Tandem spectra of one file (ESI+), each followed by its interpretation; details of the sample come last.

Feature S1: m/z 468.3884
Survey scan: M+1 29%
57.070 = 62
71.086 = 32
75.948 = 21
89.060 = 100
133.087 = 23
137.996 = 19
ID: Tentatively Hexaethylene glycol monododecyl ether, CCCCCCCCCCCCOCCOCCOCCOCCOCCOCCO or a related isomer (C24H50O7, [M+NH4]+). It comes off at 48 s. Energy setting: 50.
Chance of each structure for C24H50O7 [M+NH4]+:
- Hexaethylene glycol monododecyl ether, CCCCCCCCCCCCOCCOCCOCCOCCOCCOCCO, p=57%
- something else, p=43%
Peak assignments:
- 71.086 = C5H11+
- 57.070 = C4H9+

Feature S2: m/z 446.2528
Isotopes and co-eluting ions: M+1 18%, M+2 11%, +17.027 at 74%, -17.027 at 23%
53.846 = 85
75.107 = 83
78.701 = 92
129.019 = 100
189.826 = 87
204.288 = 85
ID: Composition C25H36NO6+; not identified further. This scan alone may not settle the call. Much of the strong signal is not assigned to this ion. It comes off at 48 s. Energy setting: 50.

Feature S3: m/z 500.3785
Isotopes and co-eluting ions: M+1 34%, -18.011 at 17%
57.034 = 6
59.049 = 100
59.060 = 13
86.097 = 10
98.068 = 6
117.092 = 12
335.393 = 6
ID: Tentatively PPG (8), CC(O)COC(C)COC(C)COC(C)COC(C)COC(C)COC(C)COC(C)CO (C24H50O9, [M+NH4]+). It comes off at 47 s. Energy setting: 50.
Chance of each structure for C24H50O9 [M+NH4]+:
- PPG (8), CC(O)COC(C)COC(C)COC(C)COC(C)COC(C)COC(C)COC(C)CO, p=57%
- something else, p=43%
Peak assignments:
- 117.092 = C6H13O2+
- 59.049 = C3H7O+
- 57.034 = C3H5O+

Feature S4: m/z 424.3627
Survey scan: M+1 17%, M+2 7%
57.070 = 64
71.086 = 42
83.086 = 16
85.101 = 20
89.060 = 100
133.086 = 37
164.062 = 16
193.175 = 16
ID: Tentatively Laureth-5, CCCCCCCCCCCCOCCOCCOCCOCCOCCO or a related isomer (C22H46O6, [M+NH4]+). It comes off at 47 s. Energy setting: 50.
Chance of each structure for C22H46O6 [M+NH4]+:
- Laureth-5, CCCCCCCCCCCCOCCOCCOCCOCCOCCO, p=66%
- CCCCCC(C)CCCCCOCCOCCOCCOCCOCCO, p=7%
- CCCCCCCCC(C)CCOCCOCCOCCOCCOCCO, p=6%
- CCCCCCC(C)CCCCOCCOCCOCCOCCOCCO, p=3%
- something else, p=18%
Peak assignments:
- 85.101 = C6H13+
- 83.086 = C6H11+
- 71.086 = C5H11+
- 57.070 = C4H9+

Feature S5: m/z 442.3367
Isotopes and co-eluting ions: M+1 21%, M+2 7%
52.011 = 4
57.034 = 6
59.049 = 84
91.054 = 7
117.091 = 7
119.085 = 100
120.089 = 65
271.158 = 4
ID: Tentatively PPG (7), CC(O)COC(C)COC(C)COC(C)COC(C)COC(C)COC(C)CO (C21H44O8, [M+NH4]+). It comes off at 48 s. Energy setting: 50.
Chance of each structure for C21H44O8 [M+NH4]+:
- PPG (7), CC(O)COC(C)COC(C)COC(C)COC(C)COC(C)COC(C)CO, p=57%
- something else, p=43%
Peak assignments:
- 119.085 = C9H11+
- 117.091 = C6H13O2+
- 91.054 = C7H7+
- 59.049 = C3H7O+
- 57.034 = C3H5O+

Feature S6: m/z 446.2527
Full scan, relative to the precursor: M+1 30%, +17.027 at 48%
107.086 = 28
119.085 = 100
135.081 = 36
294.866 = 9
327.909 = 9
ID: C25H36NO6+; most likely C25H32O6 as [M+NH4]+. No structure assigned. It comes off at 47 s. Energy setting: 50.
Chance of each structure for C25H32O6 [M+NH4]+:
- Cc1ccc(C2OC(C(O)CO)C3OC(c4ccc(C)c(C)c4)OC(C)C3O2)cc1C, p=13%
- Cc1ccc(C2OC3COC(c4ccc(C(C)C)cc4)OC3C(C(O)CO)O2)cc1C, p=9%
- Cc1ccc(C2OCC3OC(c4ccc(C(C)C)cc4)OC(C(O)CO)C3O2)cc1C, p=5%
- something else, p=73%
Peak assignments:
- 135.081 = C9H11O+
- 119.085 = C9H11+
- 107.086 = C8H11+

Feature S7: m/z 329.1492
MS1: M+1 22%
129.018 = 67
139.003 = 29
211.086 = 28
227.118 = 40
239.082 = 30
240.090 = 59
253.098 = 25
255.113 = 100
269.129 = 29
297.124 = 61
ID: C18H21N2O4+; most likely C18H20N2O4 as [M+H]+. No structure assigned. It comes off at 47 s. Energy setting: 50.
Chance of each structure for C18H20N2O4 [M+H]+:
- C=CC1=C(C)C(=O)NC1=Cc1[nH]c(C=O)c(CCC(=O)OC)c1C, p=13%
- CCC1=C2CCc3c([nH]c(C=O)c3CCC(=O)OC)C=C2NC1=O, p=6%
- C=CC1=C(C)C(=Cc2[nH]c(C=O)c(CCC(=O)OC)c2C)NC1=O, p=5%
- something else, p=76%
Peak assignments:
- 297.124 = C17H17N2O3+ loss of CH4O
- 269.129 = C16H17N2O2+ loss of C2H4O2
- 255.113 = C15H15N2O2+ loss of C3H6O2
- 240.090 = C14H12N2O2+•
- 239.082 = C14H11N2O2+ loss of C4H10O2
- 227.118 = C14H15N2O+ loss of C4H6O3
- 211.086 = C13H11N2O+ loss of C5H10O3
- 129.018 = C5H5O4+

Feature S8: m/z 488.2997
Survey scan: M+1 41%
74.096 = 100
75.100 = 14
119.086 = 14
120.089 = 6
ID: Tentative composition C28H42NO6+. This scan alone may not settle the call. It comes off at 47 s. Energy setting: 50.
Peak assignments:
- 119.086 = C9H11+
- 74.096 = C4H12N+

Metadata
Organism: Homo sapiens (uninfected)
Mass spectrometer: Thermo Orbitrap Exploris 240
Time: 8 h
Material: red blood cells
Health: uninfected
Dose: 41 µM
This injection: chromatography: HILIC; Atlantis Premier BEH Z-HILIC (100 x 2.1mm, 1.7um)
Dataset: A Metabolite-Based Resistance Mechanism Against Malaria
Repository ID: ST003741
